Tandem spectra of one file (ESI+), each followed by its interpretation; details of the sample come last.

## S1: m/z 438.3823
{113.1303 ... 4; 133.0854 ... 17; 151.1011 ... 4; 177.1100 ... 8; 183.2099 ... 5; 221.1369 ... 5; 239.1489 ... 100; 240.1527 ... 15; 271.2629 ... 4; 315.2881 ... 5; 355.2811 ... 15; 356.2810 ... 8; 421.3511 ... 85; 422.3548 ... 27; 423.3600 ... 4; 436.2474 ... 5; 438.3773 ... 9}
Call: Best ion formula, uncertain: C23H52NO6+. A better scan would help confirm this. (p = 0.56). Retention 405 s.
Fragment ions: 438.3773 C23H52NO6+ precursor; 421.3511 C23H49O6+; 239.1489 C10H23O6+; 183.2099 C13H27+; 113.1303 C8H17+

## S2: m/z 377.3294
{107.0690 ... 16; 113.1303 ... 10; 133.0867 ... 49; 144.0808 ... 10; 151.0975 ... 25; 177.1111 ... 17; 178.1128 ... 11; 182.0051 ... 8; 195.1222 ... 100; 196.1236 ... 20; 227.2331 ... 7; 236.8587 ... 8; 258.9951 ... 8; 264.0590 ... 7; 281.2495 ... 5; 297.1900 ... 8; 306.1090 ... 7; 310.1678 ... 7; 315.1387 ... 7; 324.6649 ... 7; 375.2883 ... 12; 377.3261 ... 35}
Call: Best ion formula, uncertain: C21H45O5+. (p = 0.70). Retention 407 s.
Chance of each structure for C21H44O5 [M+H]+: 2-[2-[2-(2-tridecoxyethoxy)ethoxy]ethoxy]ethanol, CCCCCCCCCCCCCOCCOCCOCCOCCO, p=0.35; not listed, p=0.65
Fragment ions: 377.3261 C21H45O5+ precursor; 227.2331 C15H31O+; 195.1222 C8H19O5+; 151.0975 C6H15O4+; 113.1303 C8H17+; 107.0690 C4H11O3+

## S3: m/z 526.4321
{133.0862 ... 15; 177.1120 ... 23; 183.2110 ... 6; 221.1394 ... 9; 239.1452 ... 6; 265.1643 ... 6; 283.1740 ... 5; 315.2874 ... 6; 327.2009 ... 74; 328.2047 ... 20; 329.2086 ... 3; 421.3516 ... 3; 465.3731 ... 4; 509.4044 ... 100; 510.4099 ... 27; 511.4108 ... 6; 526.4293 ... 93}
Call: C27H60NO8+; most likely C27H56O8 as [M+NH4]+. No structure assigned. Class: Organooxygen compounds. (p = 0.88). Retention 410 s.
Chance of each structure for C27H56O8 [M+NH4]+: CCCCCCCCCCCCCOCCOCCOCCOCCOCCOCCOCCO, p=0.22; CC(C)CCCCCCCCCCOCCOCCOCCOCCOCCOCCOCCO, p=0.16; not listed, p=0.62
Fragment ions: 526.4293 C27H60NO8+ precursor; 509.4044 C27H57O8+; 465.3731 C25H53O7+; 327.2009 C14H31O8+; 283.1740 C12H27O7+; 265.1643 C12H25O6+; 239.1452 C10H23O6+; 183.2110 C13H27+

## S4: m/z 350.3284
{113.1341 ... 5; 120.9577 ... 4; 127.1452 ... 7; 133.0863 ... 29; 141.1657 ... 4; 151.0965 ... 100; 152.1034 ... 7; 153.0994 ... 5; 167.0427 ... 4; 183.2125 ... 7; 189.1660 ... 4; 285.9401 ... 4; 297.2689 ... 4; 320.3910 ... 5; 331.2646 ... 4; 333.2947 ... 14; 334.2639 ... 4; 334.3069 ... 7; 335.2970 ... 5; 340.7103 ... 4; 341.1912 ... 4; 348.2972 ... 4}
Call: C19H44NO4+; most likely C19H40O4 as [M+NH4]+. No structure assigned. A better scan would help confirm this. (p = 0.77). Retention 413 s.
Fragment ions: 333.2947 C19H41O4+; 151.0965 C6H15O4+

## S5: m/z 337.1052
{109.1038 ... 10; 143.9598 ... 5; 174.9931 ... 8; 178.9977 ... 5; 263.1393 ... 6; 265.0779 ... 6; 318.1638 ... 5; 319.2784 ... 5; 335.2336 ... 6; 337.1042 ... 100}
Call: The ion is C18H18NaO5+. Another ion of the same compound would help confirm this. Retention 416 s.

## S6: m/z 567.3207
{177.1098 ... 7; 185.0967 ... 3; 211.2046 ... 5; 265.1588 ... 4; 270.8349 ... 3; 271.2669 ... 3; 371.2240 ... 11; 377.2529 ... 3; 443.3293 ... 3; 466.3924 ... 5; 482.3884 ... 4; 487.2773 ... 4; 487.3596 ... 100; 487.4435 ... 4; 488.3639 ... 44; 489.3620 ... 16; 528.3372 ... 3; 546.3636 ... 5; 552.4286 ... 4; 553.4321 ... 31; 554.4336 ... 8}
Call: [M+Na]+ of C25H52O10S; a weak lead is CCCCCCCCCCCCCOCCOCCOCCOCCOCCOCCOS(=O)(=O)O or something close to it. (p = 0.61). Retention 417 s.
Chance of each structure for C25H52O10S [M+Na]+: CCCCCCCCCCCCCOCCOCCOCCOCCOCCOCCOS(=O)(=O)O, p=0.61; not listed, p=0.39
Fragment ions: 487.3596 C25H52NaO7+; 211.2046 C14H27O+; 177.1098 C8H17O4+

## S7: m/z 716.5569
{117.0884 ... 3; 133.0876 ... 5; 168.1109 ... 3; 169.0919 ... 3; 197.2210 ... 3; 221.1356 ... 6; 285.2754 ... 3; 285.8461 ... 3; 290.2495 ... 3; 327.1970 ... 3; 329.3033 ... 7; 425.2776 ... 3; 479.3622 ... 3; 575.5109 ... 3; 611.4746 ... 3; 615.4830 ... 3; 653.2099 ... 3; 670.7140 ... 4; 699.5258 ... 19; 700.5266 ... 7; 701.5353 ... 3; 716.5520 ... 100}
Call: Best ion formula, uncertain: C36H78NO12+. A better scan would help confirm this. Retention 432 s.

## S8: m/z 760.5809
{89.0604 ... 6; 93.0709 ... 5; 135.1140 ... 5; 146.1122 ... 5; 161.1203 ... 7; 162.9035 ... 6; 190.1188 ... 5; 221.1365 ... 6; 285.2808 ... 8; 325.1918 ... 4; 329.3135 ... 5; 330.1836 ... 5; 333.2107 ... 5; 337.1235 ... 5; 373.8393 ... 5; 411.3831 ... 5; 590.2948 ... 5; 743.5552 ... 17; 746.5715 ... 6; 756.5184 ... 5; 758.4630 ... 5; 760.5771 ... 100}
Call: Best ion formula, uncertain: C38H82NO13+. A better scan would help confirm this. Retention 434 s.

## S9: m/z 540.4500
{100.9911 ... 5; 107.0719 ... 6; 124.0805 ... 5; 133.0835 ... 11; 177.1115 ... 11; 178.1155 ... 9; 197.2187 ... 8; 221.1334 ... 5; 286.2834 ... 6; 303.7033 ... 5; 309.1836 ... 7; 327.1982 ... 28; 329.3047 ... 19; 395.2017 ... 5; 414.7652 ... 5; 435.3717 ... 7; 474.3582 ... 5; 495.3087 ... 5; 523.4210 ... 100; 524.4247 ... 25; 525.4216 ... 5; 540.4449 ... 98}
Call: Best ion formula, uncertain: C28H62NO8+. A better scan would help confirm this. (p = 0.71). Retention 437 s.
Chance of each structure for C28H58O8 [M+NH4]+: CCCCCCCCCCCCCCOCCOCCOCCOCCOCCOCCOCCO, p=0.32; not listed, p=0.68
Fragment ions: 540.4449 C28H62NO8+ precursor; 523.4210 C28H59O8+; 327.1982 C14H31O8+

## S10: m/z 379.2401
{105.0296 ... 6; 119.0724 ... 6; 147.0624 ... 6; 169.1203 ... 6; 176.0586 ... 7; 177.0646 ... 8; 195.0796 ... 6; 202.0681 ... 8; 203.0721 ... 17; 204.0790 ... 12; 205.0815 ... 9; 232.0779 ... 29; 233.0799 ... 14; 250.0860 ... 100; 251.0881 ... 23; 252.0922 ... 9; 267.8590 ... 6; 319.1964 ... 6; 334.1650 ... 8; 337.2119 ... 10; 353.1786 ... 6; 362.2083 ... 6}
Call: [M+NH4]+ of C24H27NO2; best candidate, uncertain: Octocrylene, CCCCC(CC)COC(=O)C(C#N)=C(c1ccccc1)c1ccccc1. Class: Benzene and substituted derivatives. (p = 0.52). Retention 438 s.
Chance of each structure for C24H27NO2 [M+NH4]+: Octocrylene, CCCCC(CC)COC(=O)C(C#N)=C(c1ccccc1)c1ccccc1, p=0.52; not listed, p=0.48
Fragment ions: 362.2083 C24H28NO2+; 337.2119 C23H29O2+; 250.0860 C16H12NO2+; 204.0790 C15H10N+; 195.0796 C14H11O+; 177.0646 C9H9N2O2+; 169.1203 C10H17O2+

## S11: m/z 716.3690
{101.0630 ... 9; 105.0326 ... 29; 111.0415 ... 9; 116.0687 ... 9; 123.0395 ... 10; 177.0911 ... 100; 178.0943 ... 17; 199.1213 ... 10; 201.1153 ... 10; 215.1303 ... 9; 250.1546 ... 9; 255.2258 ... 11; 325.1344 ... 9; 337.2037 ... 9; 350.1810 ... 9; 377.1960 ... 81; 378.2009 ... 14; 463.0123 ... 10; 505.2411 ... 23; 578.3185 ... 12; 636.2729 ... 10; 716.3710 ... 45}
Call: Best ion formula, uncertain: C38H54NO12+. Another ion of the same compound would help confirm this. (p = 0.70). Retention 438 s.
Fragment ions: 636.2729 C35H42NO10+; 578.3185 C27H48NO12+; 505.2411 C27H37O9+; 377.1960 C21H29O6+; 350.1810 C15H28NO8+; 177.0911 C11H13O2+; 105.0326 C7H5O+

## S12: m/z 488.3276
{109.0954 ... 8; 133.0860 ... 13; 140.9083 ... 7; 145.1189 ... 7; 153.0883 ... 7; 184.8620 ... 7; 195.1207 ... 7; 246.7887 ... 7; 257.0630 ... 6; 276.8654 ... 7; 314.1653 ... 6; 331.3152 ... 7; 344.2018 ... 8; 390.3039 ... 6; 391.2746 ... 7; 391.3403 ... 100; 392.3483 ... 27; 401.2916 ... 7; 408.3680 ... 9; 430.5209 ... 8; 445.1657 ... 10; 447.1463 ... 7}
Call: [M+NH4]+ of C22H46O8S; a weak lead is CCCCCCCCCCCCCCOCCOCCOCCOCCOS(=O)(=O)O or something close to it. A better scan would help confirm this. (p = 0.53). Retention 441 s.
Chance of each structure for C22H46O8S [M+NH4]+: CCCCCCCCCCCCCCOCCOCCOCCOCCOS(=O)(=O)O, p=0.53; not listed, p=0.47
Fragment ions: 401.2916 C22H41O6+; 391.3403 C22H47O5+; 390.3039 C21H44NO3S+; 331.3152 C20H43O3+; 153.0883 C9H13O2+; 133.0860 C6H13O3+

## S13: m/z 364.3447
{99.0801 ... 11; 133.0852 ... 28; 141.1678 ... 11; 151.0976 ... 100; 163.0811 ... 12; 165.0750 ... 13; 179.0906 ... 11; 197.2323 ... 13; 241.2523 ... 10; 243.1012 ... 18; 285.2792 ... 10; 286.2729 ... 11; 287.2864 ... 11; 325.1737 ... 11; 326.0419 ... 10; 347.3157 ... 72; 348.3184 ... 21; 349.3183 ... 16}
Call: The ion is C20H46NO4+. A better scan would help confirm this. Retention 442 s.

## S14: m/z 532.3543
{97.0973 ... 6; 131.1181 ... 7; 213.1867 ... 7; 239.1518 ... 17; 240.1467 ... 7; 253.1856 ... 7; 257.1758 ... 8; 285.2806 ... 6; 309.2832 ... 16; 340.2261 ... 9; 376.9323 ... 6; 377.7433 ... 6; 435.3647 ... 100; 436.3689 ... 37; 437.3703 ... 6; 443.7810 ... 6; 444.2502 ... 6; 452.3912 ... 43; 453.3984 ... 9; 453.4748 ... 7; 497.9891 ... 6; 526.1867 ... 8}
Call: Best ion formula, uncertain: C24H54NO9S+. A better scan would help confirm this. (p = 0.72). Retention 447 s.
Chance of each structure for C24H50O9S [M+NH4]+: CCCCCCCCCCCCCCOCCOCCOCCOCCOCCOS(=O)(=O)O, p=0.33; not listed, p=0.67
Fragment ions: 435.3647 C24H51O6+; 285.2806 C18H37O2+

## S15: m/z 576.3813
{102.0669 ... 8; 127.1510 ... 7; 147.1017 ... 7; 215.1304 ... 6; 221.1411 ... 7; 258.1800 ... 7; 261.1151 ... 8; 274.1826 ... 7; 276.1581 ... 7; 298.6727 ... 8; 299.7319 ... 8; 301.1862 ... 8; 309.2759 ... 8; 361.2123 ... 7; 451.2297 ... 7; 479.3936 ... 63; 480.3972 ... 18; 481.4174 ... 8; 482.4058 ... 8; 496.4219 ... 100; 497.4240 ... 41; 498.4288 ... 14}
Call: Best ion formula, uncertain: C26H58NO10S+. Retention 449 s.

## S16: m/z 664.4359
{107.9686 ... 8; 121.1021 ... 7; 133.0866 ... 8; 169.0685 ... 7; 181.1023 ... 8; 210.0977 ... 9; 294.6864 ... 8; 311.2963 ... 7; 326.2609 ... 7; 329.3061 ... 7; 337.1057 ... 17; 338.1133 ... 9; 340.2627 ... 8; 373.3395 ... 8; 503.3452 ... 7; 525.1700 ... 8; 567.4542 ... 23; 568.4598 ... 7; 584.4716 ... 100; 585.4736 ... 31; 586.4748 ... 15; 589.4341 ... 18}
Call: Best ion formula, uncertain: C30H66NO12S+. Another ion of the same compound would help confirm this. Retention 452 s.

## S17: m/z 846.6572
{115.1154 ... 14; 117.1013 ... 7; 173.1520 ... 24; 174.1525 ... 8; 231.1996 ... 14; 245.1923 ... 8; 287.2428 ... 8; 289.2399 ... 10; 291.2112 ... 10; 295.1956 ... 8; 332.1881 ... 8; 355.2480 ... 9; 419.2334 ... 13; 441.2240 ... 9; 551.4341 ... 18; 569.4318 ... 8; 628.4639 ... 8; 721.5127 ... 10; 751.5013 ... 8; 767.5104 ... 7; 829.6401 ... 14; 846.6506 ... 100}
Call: Best ion formula, uncertain: C43H92NO14+. A better scan would help confirm this. Retention 457 s.

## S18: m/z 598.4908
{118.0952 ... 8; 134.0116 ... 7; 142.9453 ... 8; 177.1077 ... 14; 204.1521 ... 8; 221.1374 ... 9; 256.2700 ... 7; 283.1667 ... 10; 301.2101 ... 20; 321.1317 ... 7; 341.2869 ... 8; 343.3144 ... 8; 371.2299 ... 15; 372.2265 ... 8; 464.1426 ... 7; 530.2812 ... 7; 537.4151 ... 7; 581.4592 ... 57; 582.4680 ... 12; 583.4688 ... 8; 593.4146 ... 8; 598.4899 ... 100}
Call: Best ion formula, uncertain: C31H68NO9+. A better scan would help confirm this. Retention 457 s.

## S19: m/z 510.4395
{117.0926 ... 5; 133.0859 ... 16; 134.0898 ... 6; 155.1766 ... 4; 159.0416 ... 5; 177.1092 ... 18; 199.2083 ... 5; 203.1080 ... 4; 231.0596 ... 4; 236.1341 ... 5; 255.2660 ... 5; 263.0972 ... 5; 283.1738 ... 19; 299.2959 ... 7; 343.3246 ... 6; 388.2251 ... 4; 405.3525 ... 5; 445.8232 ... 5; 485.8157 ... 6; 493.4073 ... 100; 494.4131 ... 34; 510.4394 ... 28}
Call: [M+NH4]+ of C27H56O7; a weak lead is CCCCCCCCCCCCCCCOCCOCCOCCOCCOCCOCCO or something close to it. A better scan would help confirm this. (p = 0.54). Retention 460 s.
Chance of each structure for C27H56O7 [M+NH4]+: CCCCCCCCCCCCCCCOCCOCCOCCOCCOCCOCCO, p=0.54; not listed, p=0.46
Fragment ions: 510.4394 C27H60NO7+ precursor; 493.4073 C27H57O7+; 405.3525 C23H49O5+; 283.1738 C12H27O7+; 255.2660 C17H35O+

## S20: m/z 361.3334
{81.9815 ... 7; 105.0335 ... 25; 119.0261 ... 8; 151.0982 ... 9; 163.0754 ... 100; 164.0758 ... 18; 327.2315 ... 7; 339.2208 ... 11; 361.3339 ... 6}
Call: Best ion formula, uncertain: C21H45O4+. Another ion of the same compound would help confirm this. Retention 463 s.

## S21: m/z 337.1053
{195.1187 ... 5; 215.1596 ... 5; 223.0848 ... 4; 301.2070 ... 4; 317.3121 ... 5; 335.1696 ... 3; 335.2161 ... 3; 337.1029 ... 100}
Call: The ion is C18H18NaO5+. Another ion of the same compound would help confirm this. Retention 464 s.

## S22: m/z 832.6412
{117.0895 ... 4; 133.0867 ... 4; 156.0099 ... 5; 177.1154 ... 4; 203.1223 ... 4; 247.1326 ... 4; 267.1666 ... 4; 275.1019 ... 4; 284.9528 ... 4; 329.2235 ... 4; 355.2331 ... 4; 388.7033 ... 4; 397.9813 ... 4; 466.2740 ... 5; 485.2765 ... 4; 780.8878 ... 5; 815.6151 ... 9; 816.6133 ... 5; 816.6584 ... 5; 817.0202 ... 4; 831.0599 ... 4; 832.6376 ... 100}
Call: Best ion formula, uncertain: C42H90NO14+. A better scan would help confirm this. Retention 468 s.

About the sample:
Organism or sample type: Homo sapiens
Mass spectrometer: maXis
Preparation in this study: Skin swab extracts analysed by LC-MS/MS on a Bruker maXis qTOF; reference samples (standards, microbial cultures) run in the same way.
Material: skin swab
Title: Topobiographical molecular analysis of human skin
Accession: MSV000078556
